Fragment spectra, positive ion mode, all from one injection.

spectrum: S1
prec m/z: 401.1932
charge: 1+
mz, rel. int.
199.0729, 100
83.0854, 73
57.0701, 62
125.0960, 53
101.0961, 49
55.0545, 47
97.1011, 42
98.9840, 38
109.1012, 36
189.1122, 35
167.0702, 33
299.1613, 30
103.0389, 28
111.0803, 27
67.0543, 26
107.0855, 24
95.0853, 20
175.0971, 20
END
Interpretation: Best ion formula, uncertain: C21H30NaO6+. This ion alone may not settle the call. Retention time: 5.1 min.
Peaks:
  55.0545: C4H7+
  57.0701: C4H9+
  67.0543: C5H7+
  83.0854: C6H11+
  95.0853: C7H11+
  97.1011: C7H13+
  101.0961: C6H13O+
  103.0389: C4H7O3+
  107.0855: C8H11+
  109.1012: C8H13+
  111.0803: C7H11O+
  125.0960: C8H13O+
  167.0702: C9H11O3+
  175.0971: C8H15O4+
  189.1122: C9H17O4+
  199.0729: C11H12NaO2+
  299.1613: C17H24NaO3+

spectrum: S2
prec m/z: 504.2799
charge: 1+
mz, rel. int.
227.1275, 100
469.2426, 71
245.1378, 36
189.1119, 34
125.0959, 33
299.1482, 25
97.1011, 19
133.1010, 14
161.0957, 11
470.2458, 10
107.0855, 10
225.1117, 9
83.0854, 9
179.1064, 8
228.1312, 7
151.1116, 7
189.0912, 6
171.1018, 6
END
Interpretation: Best ion formula, uncertain: C24H42NO10+. Retention time: 5.1 min.
Peaks:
  83.0854: C6H11+
  97.1011: C7H13+
  107.0855: C8H11+
  125.0959: C8H13O+
  133.1010: C10H13+
  151.1116: C10H15O+
  161.0957: C11H13O+
  171.1018: C9H15O3+
  179.1064: C11H15O2+
  189.0912: C12H13O2+
  189.1119: C9H17O4+
  225.1117: C12H17O4+
  227.1275: C12H19O4+
  245.1378: C12H21O5+
  299.1482: C15H23O6+
  469.2426: C24H37O9+

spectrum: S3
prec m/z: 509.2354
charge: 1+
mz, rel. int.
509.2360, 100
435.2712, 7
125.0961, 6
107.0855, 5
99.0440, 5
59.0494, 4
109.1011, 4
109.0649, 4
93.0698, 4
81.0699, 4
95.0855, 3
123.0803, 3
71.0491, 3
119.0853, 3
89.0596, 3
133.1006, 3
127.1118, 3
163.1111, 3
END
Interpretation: Low-mass fragments fit 163.1111 C11H15O+, 133.1006 C10H13+, 127.1118 C8H15O+, 125.0961 C8H13O+, 123.0803 C8H11O+, 119.0853 C9H11+, 109.1011 C8H13+, 109.0649 C7H9O+, 107.0855 C8H11+, 99.0440 C5H7O2+, 95.0855 C7H11+, 93.0698 C7H9+, 89.0596 C4H9O2+, 81.0699 C6H9+, 71.0491 C4H7O+, 59.0494 C3H7O+. Formula: undetermined. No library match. Retention time: 5.1 min.

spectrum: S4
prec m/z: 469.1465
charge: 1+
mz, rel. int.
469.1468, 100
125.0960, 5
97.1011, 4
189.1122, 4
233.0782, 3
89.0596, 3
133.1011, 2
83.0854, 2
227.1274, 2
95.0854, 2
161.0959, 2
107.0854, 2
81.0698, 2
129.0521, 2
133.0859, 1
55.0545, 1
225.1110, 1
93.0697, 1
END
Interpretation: Ion C23H26NaO9+, likely [M+Na]+ of C23H26O9; structure open. Retention time: 5.1 min.
Peaks:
  55.0545: C4H7+
  81.0698: C6H9+
  83.0854: C6H11+
  89.0596: C4H9O2+
  93.0697: C7H9+
  95.0854: C7H11+
  97.1011: C7H13+
  107.0854: C8H11+
  125.0960: C8H13O+
  129.0521: C4H10NaO3+
  133.0859: C6H13O3+
  133.1011: C10H13+
  161.0959: C11H13O+
  189.1122: C9H17O4+
  225.1110: C12H17O4+
  227.1274: C12H19O4+
  233.0782: C11H14NaO4+
  469.1468: C23H26NaO9+ precursor

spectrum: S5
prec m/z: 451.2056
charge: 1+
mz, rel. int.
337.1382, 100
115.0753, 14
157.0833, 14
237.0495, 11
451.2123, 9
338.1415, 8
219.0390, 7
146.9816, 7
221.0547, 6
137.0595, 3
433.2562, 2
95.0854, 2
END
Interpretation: Best ion formula, uncertain: C18H37NaO9P+. A better scan would help confirm this. Retention time: 5.1 min.
Peaks:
  115.0753: C6H11O2+
  146.9816: C2H5NaO4P+
  157.0833: C6H14NaO3+
  219.0390: C6H13NaO5P+
  221.0547: C6H15NaO5P+
  237.0495: C6H15NaO6P+
  337.1382: C12H27NaO7P+

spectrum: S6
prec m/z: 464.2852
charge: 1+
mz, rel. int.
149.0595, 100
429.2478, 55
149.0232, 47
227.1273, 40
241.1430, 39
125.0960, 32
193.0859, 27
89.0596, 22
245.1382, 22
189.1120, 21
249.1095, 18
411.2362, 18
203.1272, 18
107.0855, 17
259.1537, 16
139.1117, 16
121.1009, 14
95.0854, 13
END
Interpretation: Best ion formula, uncertain: C22H42NO9+. Retention time: 5.1 min.
Peaks:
  89.0596: C4H9O2+
  95.0854: C7H11+
  107.0855: C8H11+
  121.1009: C9H13+
  125.0960: C8H13O+
  139.1117: C9H15O+
  149.0232: C8H5O3+
  149.0595: C9H9O2+
  189.1120: C9H17O4+
  193.0859: C11H13O3+
  203.1272: C10H19O4+
  227.1273: C12H19O4+
  241.1430: C13H21O4+
  245.1382: C12H21O5+
  259.1537: C13H23O5+
  411.2362: C22H35O7+
  429.2478: C22H37O8+

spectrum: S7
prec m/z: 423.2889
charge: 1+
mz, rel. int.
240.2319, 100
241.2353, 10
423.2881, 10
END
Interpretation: Likely CCCCCCCCCCCC(=O)NCCC[N+](C)(C)CC(O)CS(=O)(=O)[O-] or a close isomer (C20H42N2O5S, [M+H]+). Class: Fatty Acyls. Retention time: 5.1 min.
Structure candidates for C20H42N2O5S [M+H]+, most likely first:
  CCCCCCCCCCCC(=O)NCCC[N+](C)(C)CC(O)CS(=O)(=O)[O-]: 0.77
  something else: 0.23
Peaks:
  240.2319: C15H30NO+
  423.2881: C20H43N2O5S+ precursor

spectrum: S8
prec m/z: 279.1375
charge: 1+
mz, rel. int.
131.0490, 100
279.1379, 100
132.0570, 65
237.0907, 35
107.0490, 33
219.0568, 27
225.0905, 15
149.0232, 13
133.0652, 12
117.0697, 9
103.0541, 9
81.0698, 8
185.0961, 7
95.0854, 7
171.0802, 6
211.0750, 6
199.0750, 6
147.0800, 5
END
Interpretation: Best ion formula, uncertain: C19H19O2+. Retention time: 5.1 min.
Peaks:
  81.0698: C6H9+
  95.0854: C7H11+
  103.0541: C8H7+
  107.0490: C7H7O+
  117.0697: C9H9+
  131.0490: C9H7O+
  132.0570: C9H8O+•
  133.0652: C9H9O+
  147.0800: C10H11O+
  171.0802: C12H11O+
  185.0961: C13H13O+
  199.0750: C13H11O2+
  211.0750: C14H11O2+
  225.0905: C15H13O2+
  237.0907: C16H13O2+
  279.1379: C19H19O2+ precursor

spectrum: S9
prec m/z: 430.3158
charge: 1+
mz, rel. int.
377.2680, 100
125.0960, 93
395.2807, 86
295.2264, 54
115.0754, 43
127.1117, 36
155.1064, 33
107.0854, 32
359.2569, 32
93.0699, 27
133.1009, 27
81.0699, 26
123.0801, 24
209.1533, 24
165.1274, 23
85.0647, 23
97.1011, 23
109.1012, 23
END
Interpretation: Ion C23H44NO6+, likely [M+NH4]+ of C23H40O6; structure open. Retention time: 5.1 min.
Peaks:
  81.0699: C6H9+
  85.0647: C5H9O+
  93.0699: C7H9+
  97.1011: C7H13+
  107.0854: C8H11+
  109.1012: C8H13+
  115.0754: C6H11O2+
  123.0801: C8H11O+
  125.0960: C8H13O+
  127.1117: C8H15O+
  133.1009: C10H13+
  155.1064: C9H15O2+
  165.1274: C11H17O+
  209.1533: C13H21O2+
  295.2264: C18H31O3+
  359.2569: C23H35O3+
  377.2680: C23H37O4+

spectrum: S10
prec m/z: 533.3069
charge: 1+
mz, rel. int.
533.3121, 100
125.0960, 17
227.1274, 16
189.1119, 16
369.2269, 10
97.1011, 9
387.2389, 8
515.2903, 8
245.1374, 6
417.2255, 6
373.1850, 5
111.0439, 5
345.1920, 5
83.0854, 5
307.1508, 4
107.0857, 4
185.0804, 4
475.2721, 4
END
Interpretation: Low-mass fragments fit 125.0960 C8H13O+, 111.0439 C6H7O2+, 107.0857 C8H11+, 97.1011 C7H13+, 83.0854 C6H11+. Formula: undetermined. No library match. Retention time: 5.1 min.

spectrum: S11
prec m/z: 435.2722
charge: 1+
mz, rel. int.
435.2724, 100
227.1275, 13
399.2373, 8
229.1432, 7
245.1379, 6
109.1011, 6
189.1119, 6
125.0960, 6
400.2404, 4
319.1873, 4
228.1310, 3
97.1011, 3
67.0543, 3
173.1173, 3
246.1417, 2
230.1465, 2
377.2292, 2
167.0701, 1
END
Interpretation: Ion C23H40NaO6+, likely [M+Na]+ of C23H40O6; structure open. This ion alone may not settle the call. Retention time: 5.1 min.
Peaks:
  67.0543: C5H7+
  97.1011: C7H13+
  109.1011: C8H13+
  125.0960: C8H13O+
  167.0701: C9H11O3+
  173.1173: C9H17O3+
  189.1119: C9H17O4+
  227.1275: C12H19O4+
  229.1432: C12H21O4+
  245.1379: C12H21O5+
  319.1873: C17H28NaO4+
  377.2292: C20H34NaO5+
  435.2724: C23H40NaO6+ precursor

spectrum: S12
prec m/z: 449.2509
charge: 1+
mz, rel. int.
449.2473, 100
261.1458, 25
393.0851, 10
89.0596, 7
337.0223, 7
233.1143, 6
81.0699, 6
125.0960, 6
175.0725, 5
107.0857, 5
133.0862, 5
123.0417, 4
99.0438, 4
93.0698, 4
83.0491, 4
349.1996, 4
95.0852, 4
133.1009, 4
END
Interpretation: Low-mass fragments fit 133.1009 C10H13+, 133.0862 C6H13O3+, 125.0960 C8H13O+, 107.0857 C8H11+, 99.0438 C5H7O2+, 95.0852 C7H11+, 93.0698 C7H9+, 89.0596 C4H9O2+, 83.0491 C5H7O+, 81.0699 C6H9+. Formula: undetermined. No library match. Retention time: 5.1 min.

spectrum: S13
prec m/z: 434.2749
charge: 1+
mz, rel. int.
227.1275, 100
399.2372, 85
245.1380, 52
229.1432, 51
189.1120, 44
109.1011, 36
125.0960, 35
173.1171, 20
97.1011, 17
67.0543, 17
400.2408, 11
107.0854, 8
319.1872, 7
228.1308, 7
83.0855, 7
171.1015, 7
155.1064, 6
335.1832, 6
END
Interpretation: Ion C21H40NO8+, likely [M+NH4]+ of C21H36O8; structure open. Retention time: 5.2 min.
Peaks:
  67.0543: C5H7+
  83.0855: C6H11+
  97.1011: C7H13+
  107.0854: C8H11+
  109.1011: C8H13+
  125.0960: C8H13O+
  155.1064: C9H15O2+
  171.1015: C9H15O3+
  173.1171: C9H17O3+
  189.1120: C9H17O4+
  227.1275: C12H19O4+
  229.1432: C12H21O4+
  245.1380: C12H21O5+
  399.2372: C21H35O7+

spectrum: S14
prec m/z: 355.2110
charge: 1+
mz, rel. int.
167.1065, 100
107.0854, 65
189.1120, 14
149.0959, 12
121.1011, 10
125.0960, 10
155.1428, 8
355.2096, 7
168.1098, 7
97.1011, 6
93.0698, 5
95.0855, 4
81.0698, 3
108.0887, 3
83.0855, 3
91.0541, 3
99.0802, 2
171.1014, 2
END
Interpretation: Ion C19H31O6+, likely [M+H]+ of C19H30O6; structure open. Retention time: 5.2 min.
Peaks:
  93.0698: C7H9+
  97.1011: C7H13+
  107.0854: C8H11+
  121.1011: C9H13+
  125.0960: C8H13O+
  149.0959: C10H13O+
  155.1428: C10H19O+
  167.1065: C10H15O2+
  189.1120: C9H17O4+
  355.2096: C19H31O6+ precursor

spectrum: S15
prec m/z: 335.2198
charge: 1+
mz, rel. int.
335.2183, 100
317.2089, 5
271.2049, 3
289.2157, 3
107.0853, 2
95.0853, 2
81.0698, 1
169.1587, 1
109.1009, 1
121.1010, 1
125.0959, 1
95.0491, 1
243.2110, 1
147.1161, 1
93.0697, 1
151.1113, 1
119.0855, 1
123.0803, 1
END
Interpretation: Best ion formula, uncertain: C18H32NaO4+. A better scan would help confirm this. Retention time: 5.2 min.
Peaks:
  81.0698: C6H9+
  93.0697: C7H9+
  95.0491: C6H7O+
  95.0853: C7H11+
  107.0853: C8H11+
  109.1009: C8H13+
  119.0855: C9H11+
  121.1010: C9H13+
  123.0803: C8H11O+
  125.0959: C8H13O+
  147.1161: C11H15+
  151.1113: C10H15O+
  169.1587: C11H21O+
  243.2110: C18H27+
  317.2089: C18H30NaO3+
  335.2183: C18H32NaO4+ precursor

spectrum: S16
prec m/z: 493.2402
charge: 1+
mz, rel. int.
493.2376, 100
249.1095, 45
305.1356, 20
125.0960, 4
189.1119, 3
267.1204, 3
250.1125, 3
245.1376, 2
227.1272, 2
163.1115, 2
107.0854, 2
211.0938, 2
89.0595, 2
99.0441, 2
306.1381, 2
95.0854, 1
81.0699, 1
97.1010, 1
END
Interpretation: Ion C24H38NaO9+, likely [M+Na]+ of C24H38O9; structure open. Retention time: 5.2 min.
Peaks:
  89.0595: C4H9O2+
  107.0854: C8H11+
  125.0960: C8H13O+
  163.1115: C11H15O+
  189.1119: C9H17O4+
  211.0938: C9H16NaO4+
  227.1272: C12H19O4+
  245.1376: C12H21O5+
  249.1095: C12H18NaO4+
  267.1204: C12H20NaO5+
  305.1356: C15H22NaO5+
  493.2376: C24H38NaO9+ precursor

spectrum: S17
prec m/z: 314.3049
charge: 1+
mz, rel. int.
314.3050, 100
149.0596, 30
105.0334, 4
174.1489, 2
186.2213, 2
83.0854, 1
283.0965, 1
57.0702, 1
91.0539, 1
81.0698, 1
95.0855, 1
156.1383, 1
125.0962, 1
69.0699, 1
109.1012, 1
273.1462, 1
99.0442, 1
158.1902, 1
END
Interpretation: Ion C19H40NO2+, likely [M]+ of C19H40NO2; structure open. Retention time: 5.2 min.

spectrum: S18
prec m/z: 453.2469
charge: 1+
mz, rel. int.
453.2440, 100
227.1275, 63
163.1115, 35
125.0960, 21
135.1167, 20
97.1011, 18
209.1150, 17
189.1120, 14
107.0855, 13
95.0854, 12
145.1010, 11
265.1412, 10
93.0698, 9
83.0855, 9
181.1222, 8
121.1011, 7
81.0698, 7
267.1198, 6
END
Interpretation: Possibly a dimer of the ion at 227.1275. Low-mass fragments fit 163.1115 C11H15O+, 145.1010 C11H13+, 135.1167 C10H15+, 125.0960 C8H13O+, 121.1011 C9H13+, 107.0855 C8H11+, 97.1011 C7H13+, 95.0854 C7H11+, 93.0698 C7H9+, 83.0855 C6H11+, 81.0698 C6H9+. Formula: undetermined. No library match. Retention time: 5.2 min.

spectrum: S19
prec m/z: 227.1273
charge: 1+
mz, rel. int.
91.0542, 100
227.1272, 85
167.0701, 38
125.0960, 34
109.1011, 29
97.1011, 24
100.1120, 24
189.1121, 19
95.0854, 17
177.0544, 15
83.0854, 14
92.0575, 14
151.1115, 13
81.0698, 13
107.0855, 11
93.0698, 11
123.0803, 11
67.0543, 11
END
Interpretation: Ion C12H19O4+, likely [M+H]+ of C12H18O4; structure open. Retention time: 5.2 min.
Peaks:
  67.0543: C5H7+
  81.0698: C6H9+
  83.0854: C6H11+
  91.0542: C7H7+
  93.0698: C7H9+
  95.0854: C7H11+
  97.1011: C7H13+
  107.0855: C8H11+
  109.1011: C8H13+
  123.0803: C8H11O+
  125.0960: C8H13O+
  151.1115: C10H15O+
  167.0701: C9H11O3+
  189.1121: C9H17O4+
  227.1272: C12H19O4+ precursor

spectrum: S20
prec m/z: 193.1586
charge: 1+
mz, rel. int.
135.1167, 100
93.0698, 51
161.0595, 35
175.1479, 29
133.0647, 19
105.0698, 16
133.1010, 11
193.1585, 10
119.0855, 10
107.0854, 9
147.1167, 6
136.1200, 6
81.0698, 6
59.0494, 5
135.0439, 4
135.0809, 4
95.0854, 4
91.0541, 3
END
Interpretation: Ion C13H21O+, likely [M+H]+ of C13H20O; structure open. Retention time: 5.2 min.
Structure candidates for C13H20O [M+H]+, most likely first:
  Ionone, CC(=O)C=CC1C(C)=CCCC1(C)C: 0.05
  1-(3-methyl-6-prop-1-en-2-ylcyclohex-2-en-1-yl)propan-2-one, C=C(C)C1CCC(C)=CC1CC(C)=O: 0.05
  pseudoionone, CC(=O)C=CC=C(C)CCC=C(C)C: 0.04
  something else: 0.86
Peaks:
  59.0494: C3H7O+
  81.0698: C6H9+
  93.0698: C7H9+
  105.0698: C8H9+
  107.0854: C8H11+
  119.0855: C9H11+
  133.1010: C10H13+
  135.1167: C10H15+
  147.1167: C11H15+
  175.1479: C13H19+
  193.1585: C13H21O+ precursor

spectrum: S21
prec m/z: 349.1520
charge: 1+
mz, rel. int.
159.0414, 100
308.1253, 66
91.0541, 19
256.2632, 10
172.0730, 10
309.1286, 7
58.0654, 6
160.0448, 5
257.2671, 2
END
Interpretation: Low-mass fragments fit 91.0541 C7H7+, 58.0654 C3H8N+. Tentative formulas, best first: C19H22N2NaO3+ 0.09. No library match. Retention time: 5.2 min.

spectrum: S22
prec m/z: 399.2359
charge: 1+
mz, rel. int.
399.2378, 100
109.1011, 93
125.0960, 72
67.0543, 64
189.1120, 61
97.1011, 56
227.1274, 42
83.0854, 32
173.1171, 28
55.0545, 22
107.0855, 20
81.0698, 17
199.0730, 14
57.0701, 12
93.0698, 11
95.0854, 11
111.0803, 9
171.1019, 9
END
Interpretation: Ion C21H35O7+, likely [M+H]+ of C21H34O7; structure open. A better scan would help confirm this. Retention time: 5.2 min.
Peaks:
  55.0545: C4H7+
  57.0701: C4H9+
  67.0543: C5H7+
  81.0698: C6H9+
  83.0854: C6H11+
  93.0698: C7H9+
  95.0854: C7H11+
  97.1011: C7H13+
  107.0855: C8H11+
  109.1011: C8H13+
  111.0803: C7H11O+
  125.0960: C8H13O+
  171.1019: C9H15O3+
  173.1171: C9H17O3+
  189.1120: C9H17O4+
  227.1274: C12H19O4+
  399.2378: C21H35O7+ precursor

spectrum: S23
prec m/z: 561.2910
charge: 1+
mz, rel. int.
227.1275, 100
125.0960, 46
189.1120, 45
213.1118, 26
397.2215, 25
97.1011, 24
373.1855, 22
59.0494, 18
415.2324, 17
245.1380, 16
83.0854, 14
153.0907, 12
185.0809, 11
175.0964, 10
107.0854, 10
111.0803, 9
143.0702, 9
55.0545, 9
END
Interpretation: Best ion formula, uncertain: C27H45O12+. Retention time: 5.2 min.
Peaks:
  55.0545: C4H7+
  59.0494: C3H7O+
  83.0854: C6H11+
  97.1011: C7H13+
  107.0854: C8H11+
  111.0803: C7H11O+
  125.0960: C8H13O+
  143.0702: C7H11O3+
  153.0907: C9H13O2+
  175.0964: C8H15O4+
  185.0809: C9H13O4+
  189.1120: C9H17O4+
  213.1118: C11H17O4+
  227.1275: C12H19O4+
  245.1380: C12H21O5+
  373.1855: C18H29O8+
  397.2215: C21H33O7+
  415.2324: C21H35O8+

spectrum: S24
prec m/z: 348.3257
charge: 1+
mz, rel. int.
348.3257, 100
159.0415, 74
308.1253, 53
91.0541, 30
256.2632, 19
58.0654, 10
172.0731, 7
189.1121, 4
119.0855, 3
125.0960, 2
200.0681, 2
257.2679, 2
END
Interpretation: Ion C23H42NO+, likely [M]+ of C23H42NO; structure open. Retention time: 5.2 min.

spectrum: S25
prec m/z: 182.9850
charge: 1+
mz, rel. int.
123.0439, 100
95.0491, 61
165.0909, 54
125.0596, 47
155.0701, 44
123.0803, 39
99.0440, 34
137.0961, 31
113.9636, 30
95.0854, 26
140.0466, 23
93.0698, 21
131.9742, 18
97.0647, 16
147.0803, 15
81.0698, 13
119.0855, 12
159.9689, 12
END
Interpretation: Reads as iron adduct ion (FeC5H7N2O2+). A better scan would help confirm this. Retention time: 5.3 min.

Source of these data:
Source given for the study: built environment
Instrument: Q Exactive
Preparation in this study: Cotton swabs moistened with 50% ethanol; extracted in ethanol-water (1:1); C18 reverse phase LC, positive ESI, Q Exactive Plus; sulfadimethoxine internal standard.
Sample metadata: setting: teaching building; material: metal surface swab; extract: 50% ethanol; method: C18 positive ESI Q Exactive Plus; surface location: floor_addIfOfficeOrLab
Data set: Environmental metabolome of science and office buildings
Tags: built environment
